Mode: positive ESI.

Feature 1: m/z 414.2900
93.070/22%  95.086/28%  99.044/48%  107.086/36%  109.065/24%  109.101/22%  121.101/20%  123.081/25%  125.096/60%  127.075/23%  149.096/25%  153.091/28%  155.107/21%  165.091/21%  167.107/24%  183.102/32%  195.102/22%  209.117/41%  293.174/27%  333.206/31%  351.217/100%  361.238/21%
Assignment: Fragments with one fitting formula: 155.107 C9H15O2+, 149.096 C10H13O+, 127.075 C7H11O2+, 109.101 C8H13+, 109.065 C7H9O+, 107.086 C8H11+, 99.044 C5H7O2+, 95.086 C7H11+, 93.070 C7H9+. Retention time: 216 s.

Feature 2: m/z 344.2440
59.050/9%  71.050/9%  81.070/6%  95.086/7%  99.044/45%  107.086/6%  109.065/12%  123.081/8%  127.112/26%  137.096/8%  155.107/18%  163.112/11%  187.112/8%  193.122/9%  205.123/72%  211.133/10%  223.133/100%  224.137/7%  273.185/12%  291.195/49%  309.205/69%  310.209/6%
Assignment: C18H34NO5+; most likely C18H30O5 as [M+NH4]+. No structure assigned. Retention time: 217 s.
Annotated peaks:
- 309.205 C18H29O4+ (loss of H2O + NH3)
- 291.195 C18H27O3+ (loss of 2 H2O + NH3)
- 273.185 C18H25O2+ (loss of H9NO3)
- 211.133 C12H19O3+ (loss of C6H15NO2)
- 187.112 C13H15O+ (loss of C5H19NO4)
- 163.112 C11H15O+ (loss of C7H19NO4)
- 155.107 C9H15O2+ (loss of C9H19NO3)
- 137.096 C9H13O+
- 127.112 C8H15O+
- 109.065 C7H9O+
- 107.086 C8H11+
- 99.044 C5H7O2+
- 95.086 C7H11+
- 81.070 C6H9+
- 71.050 C4H7O+
- 59.050 C3H7O+

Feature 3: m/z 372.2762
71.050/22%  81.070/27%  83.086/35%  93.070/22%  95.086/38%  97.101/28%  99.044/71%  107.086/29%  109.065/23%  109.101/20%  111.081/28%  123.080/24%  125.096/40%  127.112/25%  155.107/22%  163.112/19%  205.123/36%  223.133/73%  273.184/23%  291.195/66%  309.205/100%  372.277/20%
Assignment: Best ion formula, uncertain: C20H38NO5+. This scan alone may not settle the call. Retention time: 217 s.
Annotated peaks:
- 372.277 C20H38NO5+ (precursor)
- 309.205 C18H29O4+ (loss of C2H9NO)
- 291.195 C18H27O3+ (loss of C2H11NO2)
- 273.184 C18H25O2+ (loss of C2H13NO3)
- 163.112 C11H15O+
- 155.107 C9H15O2+
- 127.112 C8H15O+
- 111.081 C7H11O+
- 109.101 C8H13+
- 109.065 C7H9O+
- 107.086 C8H11+
- 99.044 C5H7O2+
- 97.101 C7H13+
- 95.086 C7H11+
- 93.070 C7H9+
- 83.086 C6H11+
- 81.070 C6H9+
- 71.050 C4H7O+

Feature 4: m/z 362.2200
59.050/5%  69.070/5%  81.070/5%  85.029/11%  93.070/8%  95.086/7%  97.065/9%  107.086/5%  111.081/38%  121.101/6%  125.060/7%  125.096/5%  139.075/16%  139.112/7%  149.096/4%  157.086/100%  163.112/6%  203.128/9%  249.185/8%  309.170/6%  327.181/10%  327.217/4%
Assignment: Fragments with one fitting formula: 163.112 C11H15O+, 157.086 C8H13O3+, 139.112 C9H15O+, 125.060 C7H9O2+, 111.081 C7H11O+, 107.086 C8H11+, 97.065 C6H9O+, 95.086 C7H11+, 93.070 C7H9+, 85.029 C4H5O2+, 81.070 C6H9+. Retention time: 217 s.

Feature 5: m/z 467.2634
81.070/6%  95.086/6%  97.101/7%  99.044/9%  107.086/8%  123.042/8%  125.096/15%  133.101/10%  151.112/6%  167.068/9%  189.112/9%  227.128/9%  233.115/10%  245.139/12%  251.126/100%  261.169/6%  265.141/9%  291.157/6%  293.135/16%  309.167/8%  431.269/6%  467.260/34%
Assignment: Best ion formula, uncertain: C25H39O8+. Another ion of the same compound would help confirm this. Retention time: 218 s.

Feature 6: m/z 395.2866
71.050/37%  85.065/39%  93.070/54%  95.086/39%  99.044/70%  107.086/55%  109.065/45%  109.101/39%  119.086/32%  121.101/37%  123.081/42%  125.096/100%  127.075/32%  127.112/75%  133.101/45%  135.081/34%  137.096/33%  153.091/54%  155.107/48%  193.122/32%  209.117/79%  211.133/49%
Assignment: Fragments with one fitting formula: 155.107 C9H15O2+, 137.096 C9H13O+, 135.081 C9H11O+, 127.112 C8H15O+, 127.075 C7H11O2+, 119.086 C9H11+, 109.101 C8H13+, 109.065 C7H9O+, 107.086 C8H11+, 99.044 C5H7O2+, 95.086 C7H11+, 93.070 C7H9+, 85.065 C5H9O+, 71.050 C4H7O+. Retention time: 218 s.

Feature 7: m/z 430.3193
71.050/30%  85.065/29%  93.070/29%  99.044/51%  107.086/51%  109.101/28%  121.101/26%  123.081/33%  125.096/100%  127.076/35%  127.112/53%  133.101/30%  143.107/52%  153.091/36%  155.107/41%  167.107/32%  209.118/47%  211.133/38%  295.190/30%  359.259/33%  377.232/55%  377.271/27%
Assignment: C23H44NO6+; most likely C23H40O6 as [M+NH4]+. No structure assigned. Retention time: 219 s.
Annotated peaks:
- 377.271 C23H37O4+ (loss of 2 H2O + NH3)
- 359.259 C23H35O3+ (loss of H9NO3)
- 211.133 C12H19O3+
- 209.118 C12H17O3+
- 167.107 C10H15O2+
- 155.107 C9H15O2+
- 153.091 C9H13O2+
- 143.107 C8H15O2+
- 127.112 C8H15O+
- 127.076 C7H11O2+
- 109.101 C8H13+
- 107.086 C8H11+
- 99.044 C5H7O2+
- 93.070 C7H9+
- 85.065 C5H9O+
- 71.050 C4H7O+

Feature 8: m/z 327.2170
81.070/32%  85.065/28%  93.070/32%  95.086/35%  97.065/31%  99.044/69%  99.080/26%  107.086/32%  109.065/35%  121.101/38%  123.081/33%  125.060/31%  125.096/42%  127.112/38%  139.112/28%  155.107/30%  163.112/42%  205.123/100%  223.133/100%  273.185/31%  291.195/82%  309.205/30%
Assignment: Ion formula C18H31O5+; adduct and structure open. Retention time: 219 s.
Annotated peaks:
- 309.205 C18H29O4+ (loss of H2O)
- 291.195 C18H27O3+ (loss of 2 H2O)
- 273.185 C18H25O2+ (loss of 3 H2O)
- 223.133 C13H19O3+ (loss of C5H12O2)
- 163.112 C11H15O+ (loss of C7H16O4)
- 155.107 C9H15O2+ (loss of C9H16O3)
- 139.112 C9H15O+ (loss of C9H16O4)
- 127.112 C8H15O+
- 125.060 C7H9O2+
- 109.065 C7H9O+
- 107.086 C8H11+
- 99.080 C6H11O+
- 99.044 C5H7O2+
- 97.065 C6H9O+
- 95.086 C7H11+
- 93.070 C7H9+
- 85.065 C5H9O+
- 81.070 C6H9+

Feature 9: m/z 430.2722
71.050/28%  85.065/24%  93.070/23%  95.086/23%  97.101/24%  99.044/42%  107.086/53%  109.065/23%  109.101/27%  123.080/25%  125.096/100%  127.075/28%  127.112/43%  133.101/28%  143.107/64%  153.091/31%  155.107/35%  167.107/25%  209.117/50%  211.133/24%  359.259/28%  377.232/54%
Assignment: Best ion formula, uncertain: C24H36N3O4+. This scan alone may not settle the call. Retention time: 219 s.
Annotated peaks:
- 377.232 C20H31N3O4+•
- 359.259 C23H35O3+ (loss of CHN3O)
- 211.133 C12H19O3+
- 209.117 C12H17O3+
- 167.107 C10H15O2+
- 155.107 C9H15O2+
- 153.091 C9H13O2+
- 143.107 C8H15O2+
- 127.112 C8H15O+
- 127.075 C7H11O2+
- 109.101 C8H13+
- 109.065 C7H9O+
- 107.086 C8H11+
- 99.044 C5H7O2+
- 97.101 C7H13+
- 95.086 C7H11+
- 93.070 C7H9+
- 85.065 C5H9O+
- 71.050 C4H7O+

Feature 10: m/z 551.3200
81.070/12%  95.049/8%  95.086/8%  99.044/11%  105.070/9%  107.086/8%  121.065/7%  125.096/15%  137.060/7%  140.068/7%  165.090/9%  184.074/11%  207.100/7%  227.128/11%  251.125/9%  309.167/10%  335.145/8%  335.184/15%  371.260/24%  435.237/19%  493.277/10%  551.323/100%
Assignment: Fragments with one fitting formula: 121.065 C8H9O+, 107.086 C8H11+, 105.070 C8H9+, 99.044 C5H7O2+, 95.086 C7H11+, 95.049 C6H7O+, 81.070 C6H9+. Retention time: 219 s.

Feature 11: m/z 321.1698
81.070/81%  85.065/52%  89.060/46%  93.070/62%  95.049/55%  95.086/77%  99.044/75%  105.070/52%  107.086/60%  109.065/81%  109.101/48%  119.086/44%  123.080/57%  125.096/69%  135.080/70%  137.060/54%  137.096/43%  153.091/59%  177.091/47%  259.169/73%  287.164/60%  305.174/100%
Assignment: C18H25O5+; most likely C18H24O5 as [M+H]+. No structure assigned. Retention time: 220 s.
Annotated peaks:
- 259.169 C17H23O2+ (loss of CH2O3)
- 177.091 C11H13O2+ (loss of C7H12O3)
- 153.091 C9H13O2+ (loss of C9H12O3)
- 137.096 C9H13O+ (loss of C9H12O4)
- 137.060 C8H9O2+ (loss of C10H16O3)
- 135.080 C9H11O+ (loss of C9H14O4)
- 119.086 C9H11+
- 109.101 C8H13+
- 109.065 C7H9O+
- 107.086 C8H11+
- 105.070 C8H9+
- 99.044 C5H7O2+
- 95.086 C7H11+
- 95.049 C6H7O+
- 93.070 C7H9+
- 85.065 C5H9O+
- 81.070 C6H9+

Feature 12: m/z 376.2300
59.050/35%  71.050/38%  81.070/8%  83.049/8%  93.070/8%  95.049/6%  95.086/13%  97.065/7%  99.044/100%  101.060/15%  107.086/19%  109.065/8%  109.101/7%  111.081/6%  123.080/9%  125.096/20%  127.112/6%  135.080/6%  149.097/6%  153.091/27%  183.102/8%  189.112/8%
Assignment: Tentative formulas, best first: C16H35NNaO7+ 0.69; C22H34NO2S+ 0.31. If right, neutral C16H35NO7, [M+Na]+. If C16H35NNaO7+: assigned ions: 189.112 C9H17O4+, 183.102 C10H15O3+, 153.091 C9H13O2+, 149.097 C10H13O+, 135.080 C9H11O+, 127.112 C8H15O+, 111.081 C7H11O+, 109.101 C8H13+, 109.065 C7H9O+, 107.086 C8H11+, 101.060 C5H9O2+, 99.044 C5H7O2+, 97.065 C6H9O+, 95.086 C7H11+, 95.049 C6H7O+, 93.070 C7H9+, 83.049 C5H7O+, 81.070 C6H9+, 71.050 C4H7O+, 59.050 C3H7O+. Retention time: 220 s.

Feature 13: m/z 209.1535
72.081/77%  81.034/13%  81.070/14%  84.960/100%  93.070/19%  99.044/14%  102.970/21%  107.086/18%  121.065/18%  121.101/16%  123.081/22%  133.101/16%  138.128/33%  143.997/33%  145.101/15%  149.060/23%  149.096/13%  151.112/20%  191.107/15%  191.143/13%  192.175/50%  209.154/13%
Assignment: Ion formula C13H21O2+; adduct and structure open. Some main peaks are unassigned, so the spectrum may be mixed. Retention time: 221 s.

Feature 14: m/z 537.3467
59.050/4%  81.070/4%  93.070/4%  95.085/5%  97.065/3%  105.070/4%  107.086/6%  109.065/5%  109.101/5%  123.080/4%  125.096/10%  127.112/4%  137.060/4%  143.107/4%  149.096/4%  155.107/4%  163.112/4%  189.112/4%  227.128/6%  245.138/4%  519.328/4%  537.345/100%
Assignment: Fragments with one fitting formula: 155.107 C9H15O2+, 143.107 C8H15O2+, 109.101 C8H13+, 109.065 C7H9O+, 107.086 C8H11+, 105.070 C8H9+, 97.065 C6H9O+, 95.085 C7H11+, 93.070 C7H9+, 81.070 C6H9+, 59.050 C3H7O+. Tentative formulas, best first: C27H55O6P2+ 0.34. Retention time: 222 s.

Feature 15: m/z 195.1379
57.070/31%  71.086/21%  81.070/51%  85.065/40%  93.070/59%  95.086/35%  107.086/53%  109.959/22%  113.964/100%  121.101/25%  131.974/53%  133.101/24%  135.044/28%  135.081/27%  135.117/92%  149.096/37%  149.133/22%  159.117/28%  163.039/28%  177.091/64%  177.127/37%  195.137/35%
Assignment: C12H19O2+; most likely C12H18O2 as [M+H]+. No structure assigned. Retention time: 222 s.
Annotated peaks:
- 195.137 C12H19O2+ (precursor)
- 177.127 C12H17O+ (loss of H2O)
- 159.117 C12H15+ (loss of 2 H2O)
- 149.133 C11H17+ (loss of CH2O2)
- 149.096 C10H13O+ (loss of C2H6O)
- 135.117 C10H15+ (loss of C2H4O2)
- 135.081 C9H11O+ (loss of C3H8O)
- 107.086 C8H11+ (loss of C4H8O2)
- 95.086 C7H11+ (loss of C5H8O2)
- 93.070 C7H9+ (loss of C5H10O2)
- 85.065 C5H9O+ (loss of C7H10O)
- 81.070 C6H9+ (loss of C6H10O2)
- 71.086 C5H11+ (loss of C7H8O2)
- 57.070 C4H9+ (loss of C8H10O2)

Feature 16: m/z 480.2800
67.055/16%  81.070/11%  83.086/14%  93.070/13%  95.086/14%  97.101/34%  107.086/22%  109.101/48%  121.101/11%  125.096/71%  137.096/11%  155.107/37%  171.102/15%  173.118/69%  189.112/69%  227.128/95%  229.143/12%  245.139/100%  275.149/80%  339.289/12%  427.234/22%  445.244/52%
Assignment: Best ion formula, uncertain: C22H42NO10+. Retention time: 223 s.
Annotated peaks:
- 445.244 C22H37O9+ (loss of H2O + NH3)
- 427.234 C22H35O8+ (loss of 2 H2O + NH3)
- 339.289 C21H39O3+ (loss of CH3NO7)
- 275.149 C13H23O6+
- 245.139 C12H21O5+
- 229.143 C12H21O4+
- 227.128 C12H19O4+
- 189.112 C9H17O4+
- 173.118 C9H17O3+
- 171.102 C9H15O3+
- 155.107 C9H15O2+
- 137.096 C9H13O+
- 109.101 C8H13+
- 107.086 C8H11+
- 97.101 C7H13+
- 95.086 C7H11+
- 93.070 C7H9+
- 83.086 C6H11+
- 81.070 C6H9+
- 67.055 C5H7+

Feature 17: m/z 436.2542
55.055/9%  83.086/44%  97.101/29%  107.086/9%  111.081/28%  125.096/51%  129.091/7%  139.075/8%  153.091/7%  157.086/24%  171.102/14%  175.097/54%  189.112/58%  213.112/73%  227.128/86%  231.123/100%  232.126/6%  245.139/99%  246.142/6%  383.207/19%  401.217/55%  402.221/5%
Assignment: Best ion formula, uncertain: C20H38NO9+. Retention time: 224 s.
Annotated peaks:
- 401.217 C20H33O8+ (loss of H2O + NH3)
- 383.207 C20H31O7+ (loss of 2 H2O + NH3)
- 245.139 C12H21O5+ (loss of C8H17NO4)
- 231.123 C11H19O5+
- 227.128 C12H19O4+
- 213.112 C11H17O4+
- 189.112 C9H17O4+
- 175.097 C8H15O4+
- 171.102 C9H15O3+
- 157.086 C8H13O3+
- 153.091 C9H13O2+
- 139.075 C8H11O2+
- 129.091 C7H13O2+
- 111.081 C7H11O+
- 107.086 C8H11+
- 97.101 C7H13+
- 83.086 C6H11+
- 55.055 C4H7+

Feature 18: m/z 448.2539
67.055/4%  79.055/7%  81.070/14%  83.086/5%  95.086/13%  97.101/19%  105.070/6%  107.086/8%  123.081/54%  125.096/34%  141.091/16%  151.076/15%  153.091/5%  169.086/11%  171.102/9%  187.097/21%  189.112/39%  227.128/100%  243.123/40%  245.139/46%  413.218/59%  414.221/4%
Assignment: Best ion formula, uncertain: C21H38NO9+. Retention time: 224 s.
Annotated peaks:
- 413.218 C21H33O8+ (loss of H2O + NH3)
- 245.139 C12H21O5+
- 243.123 C12H19O5+
- 227.128 C12H19O4+
- 189.112 C9H17O4+
- 187.097 C9H15O4+
- 171.102 C9H15O3+
- 169.086 C9H13O3+
- 153.091 C9H13O2+
- 151.076 C9H11O2+
- 141.091 C8H13O2+
- 107.086 C8H11+
- 105.070 C8H9+
- 97.101 C7H13+
- 95.086 C7H11+
- 83.086 C6H11+
- 81.070 C6H9+
- 79.055 C6H7+
- 67.055 C5H7+

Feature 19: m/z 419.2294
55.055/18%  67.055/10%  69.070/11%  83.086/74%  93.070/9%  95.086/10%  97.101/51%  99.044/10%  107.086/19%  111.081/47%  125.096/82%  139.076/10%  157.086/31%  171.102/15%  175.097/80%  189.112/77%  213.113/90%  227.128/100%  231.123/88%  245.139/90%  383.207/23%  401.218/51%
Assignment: Best ion formula, uncertain: C20H35O9+. Retention time: 224 s.
Annotated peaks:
- 401.218 C20H33O8+ (loss of H2O)
- 383.207 C20H31O7+ (loss of 2 H2O)
- 245.139 C12H21O5+ (loss of C8H14O4)
- 231.123 C11H19O5+ (loss of C9H16O4)
- 227.128 C12H19O4+ (loss of C8H16O5)
- 213.113 C11H17O4+
- 189.112 C9H17O4+
- 175.097 C8H15O4+
- 171.102 C9H15O3+
- 157.086 C8H13O3+
- 139.076 C8H11O2+
- 111.081 C7H11O+
- 107.086 C8H11+
- 99.044 C5H7O2+
- 97.101 C7H13+
- 95.086 C7H11+
- 93.070 C7H9+
- 83.086 C6H11+
- 69.070 C5H9+
- 67.055 C5H7+
- 55.055 C4H7+

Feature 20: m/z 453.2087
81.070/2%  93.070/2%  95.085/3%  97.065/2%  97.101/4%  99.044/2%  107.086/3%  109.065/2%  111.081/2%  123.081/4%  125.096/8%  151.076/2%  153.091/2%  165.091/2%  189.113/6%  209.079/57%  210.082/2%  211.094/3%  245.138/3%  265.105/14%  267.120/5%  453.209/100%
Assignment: C21H34NaO9+; most likely C21H34O9 as [M+Na]+. No structure assigned. Retention time: 224 s.
Annotated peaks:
- 453.209 C21H34NaO9+ (precursor)
- 267.120 C12H20NaO5+ (loss of C9H14O4)
- 265.105 C12H18NaO5+ (loss of C9H16O4)
- 245.138 C12H21O5+
- 211.094 C9H16NaO4+
- 209.079 C9H14NaO4+
- 189.113 C9H17O4+
- 165.091 C10H13O2+
- 107.086 C8H11+
- 97.101 C7H13+
- 95.085 C7H11+

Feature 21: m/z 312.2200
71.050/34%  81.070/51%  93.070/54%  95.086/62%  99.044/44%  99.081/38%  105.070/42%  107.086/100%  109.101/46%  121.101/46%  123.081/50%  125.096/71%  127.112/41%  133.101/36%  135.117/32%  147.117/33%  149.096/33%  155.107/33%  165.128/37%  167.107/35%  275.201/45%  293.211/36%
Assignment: Fragments with one fitting formula: 147.117 C11H15+, 135.117 C10H15+, 109.101 C8H13+, 107.086 C8H11+, 105.070 C8H9+, 99.081 C6H11O+, 99.044 C5H7O2+, 95.086 C7H11+, 93.070 C7H9+, 81.070 C6H9+, 71.050 C4H7O+. Retention time: 225 s.

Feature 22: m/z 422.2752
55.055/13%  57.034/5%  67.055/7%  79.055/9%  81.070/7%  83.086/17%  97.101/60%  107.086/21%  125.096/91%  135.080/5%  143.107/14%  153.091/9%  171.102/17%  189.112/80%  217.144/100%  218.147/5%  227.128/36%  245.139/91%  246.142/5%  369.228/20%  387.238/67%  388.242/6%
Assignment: Best ion formula, uncertain: C20H40NO8+. Retention time: 225 s.
Annotated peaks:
- 387.238 C20H35O7+ (loss of H2O + NH3)
- 369.228 C20H33O6+ (loss of 2 H2O + NH3)
- 245.139 C12H21O5+ (loss of C8H19NO3)
- 227.128 C12H19O4+ (loss of C8H21NO4)
- 217.144 C11H21O4+
- 189.112 C9H17O4+
- 171.102 C9H15O3+
- 153.091 C9H13O2+
- 143.107 C8H15O2+
- 135.080 C9H11O+
- 107.086 C8H11+
- 97.101 C7H13+
- 83.086 C6H11+
- 81.070 C6H9+
- 79.055 C6H7+
- 67.055 C5H7+
- 57.034 C3H5O+
- 55.055 C4H7+

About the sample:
Organism: Homo sapiens
Instrument: Q Exactive
Study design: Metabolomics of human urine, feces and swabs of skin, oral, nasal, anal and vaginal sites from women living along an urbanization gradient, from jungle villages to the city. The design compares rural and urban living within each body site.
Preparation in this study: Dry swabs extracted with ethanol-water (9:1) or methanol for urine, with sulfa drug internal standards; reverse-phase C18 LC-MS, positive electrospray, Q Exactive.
Sample metadata: clinical group: healthy; material: vagina; extract: ethanol-water (9:1); method: C18 positive ESI, Q Exactive
Data set: Amerindians UrbanizationGradient
Repository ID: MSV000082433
